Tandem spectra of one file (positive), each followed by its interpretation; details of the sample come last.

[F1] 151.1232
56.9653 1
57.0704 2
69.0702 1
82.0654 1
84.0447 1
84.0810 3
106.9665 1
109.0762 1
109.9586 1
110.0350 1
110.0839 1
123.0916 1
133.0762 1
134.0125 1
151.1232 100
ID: Precursor loses C2H4 to 123.0916, C3H6 to 109.0762. Main product ions: 109.0762 C6H9N2+, 84.0810 C5H10N+, 69.0702 C5H9+, 57.0704 C4H9+. C9H15N2+; most likely C9H14N2 as [M+H]+. No structure assigned. It comes off at 44 s.
Candidates for C9H14N2 [M+H]+, with the chance of each: 4-(1H-pyrrol-3-yl)piperidine, c1cc(C2CCNCC2)c[nH]1, p=6%; N-(2-methylpropyl)-1-(1H-pyrrol-2-yl)methanimine, CC(C)CN=Cc1ccc[nH]1, p=5%; 1-(pyrrolidin-2-ylmethyl)pyrrole, c1ccn(CC2CCCN2)c1, p=5%; something else, p=84%

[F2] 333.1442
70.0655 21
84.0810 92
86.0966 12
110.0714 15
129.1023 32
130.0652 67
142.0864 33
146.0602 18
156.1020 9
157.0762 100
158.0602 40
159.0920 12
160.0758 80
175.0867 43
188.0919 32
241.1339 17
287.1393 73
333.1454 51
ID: Precursor loses CH2O2 to 287.1393, C8H13NO5 to 130.0652. Main product ions: 287.1393 C16H19N2O3+, 160.0758 C10H10NO+, 157.0762 C10H9N2+, 84.0810 C5H10N+. C17H21N2O5+; most likely C17H20N2O5 as [M+H]+. No structure assigned. It comes off at 40 s.
Candidates for C17H20N2O5 [M+H]+, with the chance of each: CC(C)CC1(C(=O)O)NC(C(=O)O)CC12C(=O)Nc1ccccc12 (in silico), p=12%; something else, p=88%

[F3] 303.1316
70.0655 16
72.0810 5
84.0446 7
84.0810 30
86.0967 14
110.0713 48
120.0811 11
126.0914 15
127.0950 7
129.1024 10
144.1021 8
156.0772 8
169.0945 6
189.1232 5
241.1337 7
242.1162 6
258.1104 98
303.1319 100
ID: Precursor loses CH3NO to 258.1104. Assigned ions: 258.1104 C13H17NNaO3+, 126.0914 C7H12NO+, 84.0810 C5H10N+, 70.0655 C4H8N+. Ion formula probably C14H20N2NaO4+. Class: Carboxylic acids and derivatives. It comes off at 61 s.

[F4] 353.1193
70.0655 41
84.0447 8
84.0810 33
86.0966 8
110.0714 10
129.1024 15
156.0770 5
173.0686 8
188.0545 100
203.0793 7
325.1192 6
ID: Low-mass fragments fit 129.1024 C6H13N2O+, 110.0714 C5H8N3+, 84.0810 C5H10N+, 84.0447 C4H6NO+, 70.0655 C4H8N+. Commonly read as 84.0810 (lysine or pipecolate immonium), 70.0655 (proline immonium), though other structures fit. Formula: undetermined. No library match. It comes off at 22 s.

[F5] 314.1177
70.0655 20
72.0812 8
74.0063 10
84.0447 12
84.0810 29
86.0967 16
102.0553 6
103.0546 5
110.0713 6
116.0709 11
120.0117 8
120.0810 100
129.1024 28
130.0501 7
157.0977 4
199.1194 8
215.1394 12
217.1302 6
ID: Low-mass fragments fit 129.1024 C6H13N2O+, 120.0810 C8H10N+, 86.0967 C5H12N+, 84.0810 C5H10N+, 70.0655 C4H8N+. Commonly read as 120.0810 (phenylalanine immonium), 86.0967 (leucine or isoleucine immonium), 84.0810 (lysine or pipecolate immonium), though other structures fit. Candidate ion formulas, none certain: C13H20N3O4S+, score 0.15. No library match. It comes off at 42 s.

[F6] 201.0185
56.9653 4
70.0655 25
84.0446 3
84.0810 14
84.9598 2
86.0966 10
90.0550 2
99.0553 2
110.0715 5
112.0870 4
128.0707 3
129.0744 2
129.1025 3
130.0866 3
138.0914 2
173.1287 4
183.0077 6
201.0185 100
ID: Precursor loses H2O to 183.0077. Low-mass fragments fit 84.0446 C4H6NO+. Formula: undetermined. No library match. It comes off at 25 s.

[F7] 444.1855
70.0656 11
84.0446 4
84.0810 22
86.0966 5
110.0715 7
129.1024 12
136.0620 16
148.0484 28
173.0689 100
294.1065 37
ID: Low-mass fragments fit 136.0620 C5H6N5+, 129.1024 C6H13N2O+, 110.0715 C5H8N3+, 84.0810 C5H10N+, 70.0656 C4H8N+. Commonly read as 136.0620 (protonated adenine), 84.0810 (lysine or pipecolate immonium), though other structures fit. Formula: undetermined. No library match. It comes off at 24 s.

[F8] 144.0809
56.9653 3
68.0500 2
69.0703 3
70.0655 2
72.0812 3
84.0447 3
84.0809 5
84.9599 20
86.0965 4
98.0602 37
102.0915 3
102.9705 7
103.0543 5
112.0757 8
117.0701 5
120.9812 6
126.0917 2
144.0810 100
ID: Precursor loses HCN to 117.0701. Assigned ions: 117.0701 C9H9+, 103.0543 C8H7+, 68.0500 C4H6N+. Ion formula probably C10H10N+. It comes off at 53 s.

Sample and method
Organism listed for the study: Bacteria
Instrument: Q Exactive
Strain: JB182
Treatment: iron added
Study: Cheese culture extracts 20190516
